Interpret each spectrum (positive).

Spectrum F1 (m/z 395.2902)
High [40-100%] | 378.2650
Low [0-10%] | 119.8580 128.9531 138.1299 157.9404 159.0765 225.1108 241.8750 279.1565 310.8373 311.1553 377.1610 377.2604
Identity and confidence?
Losses from the precursor: NH3 to 378.2650. Candidate ion formulas, none certain: C22H39N2O4+ (52% of fragment height). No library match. Retention time: 8.4 min.

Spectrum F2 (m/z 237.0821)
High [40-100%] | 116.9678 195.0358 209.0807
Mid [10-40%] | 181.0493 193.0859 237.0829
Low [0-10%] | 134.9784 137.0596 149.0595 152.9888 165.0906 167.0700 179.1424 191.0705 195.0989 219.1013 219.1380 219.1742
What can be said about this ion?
Probably not a sample metabolite as such: calcium adduct ion, CaC8H21O3S+. Retention time: 7.9 min.

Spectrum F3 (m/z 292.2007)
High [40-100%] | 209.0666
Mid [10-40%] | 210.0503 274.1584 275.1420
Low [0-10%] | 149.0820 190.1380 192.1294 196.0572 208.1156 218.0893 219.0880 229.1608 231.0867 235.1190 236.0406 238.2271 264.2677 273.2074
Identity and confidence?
Ion formula C16H26N3O2+; adduct and structure open. This scan alone may not settle the call. Some main peaks are unassigned, so the spectrum may be mixed. Retention time: 8.2 min.

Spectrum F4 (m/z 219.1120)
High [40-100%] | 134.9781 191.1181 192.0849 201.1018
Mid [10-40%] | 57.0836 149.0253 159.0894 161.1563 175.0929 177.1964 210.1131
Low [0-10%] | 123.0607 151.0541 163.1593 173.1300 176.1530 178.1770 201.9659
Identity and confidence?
Ion formula C12H15N2O2+; adduct and structure open. Some main peaks are unassigned, so the spectrum may be mixed. Retention time: 8.4 min.

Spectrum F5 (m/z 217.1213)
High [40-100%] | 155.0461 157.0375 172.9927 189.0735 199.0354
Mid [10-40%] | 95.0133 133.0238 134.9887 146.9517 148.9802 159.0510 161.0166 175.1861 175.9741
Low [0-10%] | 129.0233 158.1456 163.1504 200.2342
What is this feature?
Ion formula probably C14H17O2+. This scan alone may not settle the call. Some main peaks are unassigned, so the spectrum may be mixed. Retention time: 8.5 min.

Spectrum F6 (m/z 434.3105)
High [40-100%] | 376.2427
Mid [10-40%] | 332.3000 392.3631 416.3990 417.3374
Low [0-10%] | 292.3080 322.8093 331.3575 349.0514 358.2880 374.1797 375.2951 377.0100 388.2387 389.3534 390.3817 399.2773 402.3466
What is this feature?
Ion formula probably C23H40N5O3+. This scan alone may not settle the call. Some main peaks are unassigned, so the spectrum may be mixed. Retention time: 6.9 min.

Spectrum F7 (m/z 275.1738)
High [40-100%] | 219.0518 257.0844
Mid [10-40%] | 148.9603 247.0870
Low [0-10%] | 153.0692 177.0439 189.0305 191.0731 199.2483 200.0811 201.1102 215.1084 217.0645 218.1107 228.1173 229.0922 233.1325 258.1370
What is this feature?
Ion formula probably C16H23N2O2+. This scan alone may not settle the call. Some main peaks are unassigned, so the spectrum may be mixed. Retention time: 7.2 min.

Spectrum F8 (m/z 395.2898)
High [40-100%] | 378.2648 [C23H32N5+ (NH3 lost)]
Low [0-10%] | 94.9491 98.9313 128.9528 140.1440 191.1753 219.0575 279.0970 279.1533 307.0937 311.1219 335.2195 363.1534
Annotation?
Ion formula probably C23H35N6+. This scan alone may not settle the call. Retention time: 7.3 min.

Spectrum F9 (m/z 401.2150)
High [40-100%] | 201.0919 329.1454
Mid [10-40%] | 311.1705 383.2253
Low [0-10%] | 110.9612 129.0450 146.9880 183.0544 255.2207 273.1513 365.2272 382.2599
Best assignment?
Ion formula C20H33O8+; adduct and structure open. This scan alone may not settle the call. Retention time: 7.5 min.

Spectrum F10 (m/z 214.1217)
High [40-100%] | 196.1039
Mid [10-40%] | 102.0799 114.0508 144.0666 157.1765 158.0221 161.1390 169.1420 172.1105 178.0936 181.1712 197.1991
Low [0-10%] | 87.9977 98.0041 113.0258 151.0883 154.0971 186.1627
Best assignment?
Ion formula C14H16NO+; adduct and structure open. This scan alone may not settle the call. Some main peaks are unassigned, so the spectrum may be mixed. Retention time: 8.9 min.

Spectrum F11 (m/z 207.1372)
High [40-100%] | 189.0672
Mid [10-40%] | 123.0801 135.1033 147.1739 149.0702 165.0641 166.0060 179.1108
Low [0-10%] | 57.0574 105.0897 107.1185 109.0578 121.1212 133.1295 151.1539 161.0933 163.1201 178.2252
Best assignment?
Ion formula C13H19O2+; adduct and structure open. This scan alone may not settle the call. Some main peaks are unassigned, so the spectrum may be mixed. Retention time: 8.7 min.

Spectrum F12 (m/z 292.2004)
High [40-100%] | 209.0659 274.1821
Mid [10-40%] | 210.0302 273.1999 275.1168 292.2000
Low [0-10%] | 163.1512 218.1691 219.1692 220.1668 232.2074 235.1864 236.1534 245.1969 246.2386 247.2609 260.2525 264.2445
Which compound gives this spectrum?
Ion formula probably C16H26N3O2+. This scan alone may not settle the call. Some main peaks are unassigned, so the spectrum may be mixed. Retention time: 7.1 min.

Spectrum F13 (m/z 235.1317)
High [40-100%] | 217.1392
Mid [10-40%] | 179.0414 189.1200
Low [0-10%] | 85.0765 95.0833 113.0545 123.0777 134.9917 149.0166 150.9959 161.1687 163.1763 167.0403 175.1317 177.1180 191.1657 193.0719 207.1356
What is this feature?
Ion formula C14H19O3+; adduct and structure open. This scan alone may not settle the call. Some main peaks are unassigned, so the spectrum may be mixed. Retention time: 8.2 min.

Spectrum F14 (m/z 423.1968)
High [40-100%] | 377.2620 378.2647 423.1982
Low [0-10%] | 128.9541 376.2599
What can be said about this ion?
Ion formula C20H32NaO8+; adduct and structure open. Another ion of the same compound would help confirm this. Some main peaks are unassigned, so the spectrum may be mixed. Retention time: 7.6 min.

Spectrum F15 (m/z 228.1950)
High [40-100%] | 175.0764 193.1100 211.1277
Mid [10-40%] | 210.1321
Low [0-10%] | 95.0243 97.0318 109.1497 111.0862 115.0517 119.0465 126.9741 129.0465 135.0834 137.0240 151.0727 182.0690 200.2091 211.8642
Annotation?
Ion formula probably C13H26NO2+. This scan alone may not settle the call. Some main peaks are unassigned, so the spectrum may be mixed. Retention time: 6.8 min.

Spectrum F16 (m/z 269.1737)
High [40-100%] | 195.1377 [C12H19O2+ (C3H6O2 lost)]
Mid [10-40%] | 269.1714 [C15H25O4+ (precursor)]
Low [0-10%] | 109.1008 [C8H13+] 121.1009 128.9533 135.0802 [C9H11O+] 137.0959 [C9H13O+] 139.0752 [C8H11O2+] 149.1323 [C11H17+] 151.1479 [C11H19+] 167.1427 175.1478 191.1428 [C13H19O+ (C2H6O3 lost)] 193.1584 [C13H21O+ (C2H4O3 lost)] 213.0671 213.1142 237.1480 [C14H21O3+ (CH4O lost)] 251.1997
Best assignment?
Likely formula C15H24O4 ([M+H]+, ion C15H25O4+). Retention time: 8.8 min.

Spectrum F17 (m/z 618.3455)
High [40-100%] | 201.1118 [C10H17O4+]
Mid [10-40%] | 111.0438 [C6H7O2+] 129.0544 [C6H9O3+] 183.1014 [C10H15O3+] 255.1587 [C14H23O4+] 329.1592 [C16H25O7+] 401.2161 [C20H33O8+]
Low [0-10%] | 101.0593 [C5H9O2+] 147.0651 [C6H11O4+] 221.0802 273.1699 293.1383 311.1486 [C16H23O6+] 383.2058 [C20H31O7+] 511.2528 529.2640 601.3220
Identity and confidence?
Tentatively (AA-BD)3 cyclic, O=C1CCCCC(=O)OCCCCOC(=O)CCCCC(=O)OCCCCOC(=O)CCCCC(=O)OCCCCO1 (C30H48O12, [M+NH4]+). Likely class: Carboxylic acids and derivatives. Retention time: 8.9 min.
Chance of each structure for C30H48O12 [M+NH4]+: (AA-BD)3 cyclic, O=C1CCCCC(=O)OCCCCOC(=O)CCCCC(=O)OCCCCOC(=O)CCCCC(=O)OCCCCO1 67%; other 33%

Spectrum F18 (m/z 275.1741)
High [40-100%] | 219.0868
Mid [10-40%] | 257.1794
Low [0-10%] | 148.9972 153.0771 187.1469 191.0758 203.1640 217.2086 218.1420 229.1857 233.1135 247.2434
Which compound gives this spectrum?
Ion formula probably C16H23N2O2+. This scan alone may not settle the call. Some main peaks are unassigned, so the spectrum may be mixed. Retention time: 8.2 min.

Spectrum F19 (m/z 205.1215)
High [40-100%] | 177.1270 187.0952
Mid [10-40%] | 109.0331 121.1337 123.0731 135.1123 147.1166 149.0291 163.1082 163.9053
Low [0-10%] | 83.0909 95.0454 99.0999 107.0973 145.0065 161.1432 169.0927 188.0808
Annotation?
Ion formula probably C13H17O2+. Some main peaks are unassigned, so the spectrum may be mixed. Retention time: 8.0 min.

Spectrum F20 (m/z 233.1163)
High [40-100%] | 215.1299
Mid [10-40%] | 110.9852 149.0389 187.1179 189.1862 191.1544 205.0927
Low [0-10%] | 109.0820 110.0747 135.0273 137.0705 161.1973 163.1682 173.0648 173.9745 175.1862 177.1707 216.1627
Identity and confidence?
Ion formula C14H17O3+; adduct and structure open. This scan alone may not settle the call. Some main peaks are unassigned, so the spectrum may be mixed. Retention time: 6.8 min.

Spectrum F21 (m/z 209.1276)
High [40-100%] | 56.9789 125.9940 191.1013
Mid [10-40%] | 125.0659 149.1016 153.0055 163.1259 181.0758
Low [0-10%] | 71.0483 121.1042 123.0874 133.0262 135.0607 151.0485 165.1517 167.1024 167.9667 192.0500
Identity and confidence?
Ion formula probably C11H17N2O2+. Some main peaks are unassigned, so the spectrum may be mixed. Retention time: 7.9 min.

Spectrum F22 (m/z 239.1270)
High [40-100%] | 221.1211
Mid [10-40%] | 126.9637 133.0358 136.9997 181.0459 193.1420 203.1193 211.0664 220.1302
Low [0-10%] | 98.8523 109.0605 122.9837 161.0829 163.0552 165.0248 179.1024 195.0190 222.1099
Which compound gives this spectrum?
Ion formula probably C13H19O4+. This scan alone may not settle the call. Some main peaks are unassigned, so the spectrum may be mixed. Retention time: 6.7 min.

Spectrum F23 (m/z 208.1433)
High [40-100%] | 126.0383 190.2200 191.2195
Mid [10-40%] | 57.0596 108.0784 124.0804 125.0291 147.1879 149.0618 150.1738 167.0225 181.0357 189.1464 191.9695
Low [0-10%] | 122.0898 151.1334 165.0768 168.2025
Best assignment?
Ion formula probably C11H18N3O+. This scan alone may not settle the call. Some main peaks are unassigned, so the spectrum may be mixed. Retention time: 7.9 min.

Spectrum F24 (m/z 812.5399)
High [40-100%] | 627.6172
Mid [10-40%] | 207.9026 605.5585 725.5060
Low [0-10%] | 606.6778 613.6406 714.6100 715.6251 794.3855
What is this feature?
Ion formula probably C44H79NO10P+. This scan alone may not settle the call. Some main peaks are unassigned, so the spectrum may be mixed. Retention time: 6.9 min.

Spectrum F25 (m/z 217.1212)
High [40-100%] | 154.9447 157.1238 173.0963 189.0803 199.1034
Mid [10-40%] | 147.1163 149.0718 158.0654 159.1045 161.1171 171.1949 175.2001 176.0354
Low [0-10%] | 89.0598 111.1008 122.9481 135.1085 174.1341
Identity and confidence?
Ion formula probably C14H17O2+. This scan alone may not settle the call. Some main peaks are unassigned, so the spectrum may be mixed. Retention time: 7.4 min.

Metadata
Source: Homo sapiens
MS platform: LTQ Orbitrap Velos
Treatment: MERS-CoV expressing RFP infection
Material: Calu-3 2B4 cells
Time: 0 hours
Method: lipidomics, positive mode
Data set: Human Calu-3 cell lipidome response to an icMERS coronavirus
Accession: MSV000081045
